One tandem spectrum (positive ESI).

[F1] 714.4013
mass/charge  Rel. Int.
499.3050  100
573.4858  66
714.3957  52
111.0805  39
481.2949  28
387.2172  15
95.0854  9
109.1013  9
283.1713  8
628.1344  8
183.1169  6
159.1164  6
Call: Fragments with one fitting formula: 159.1164 C12H15+, 111.0805 C7H11O+, 109.1013 C8H13+, 95.0854 C7H11+. Eluted at 3.0 min.

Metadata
Organism or sample type: Cucumis melo
Acquired on: Q Exactive
Time: 5 days
Material: root, middle section
Dataset: bacterized roots
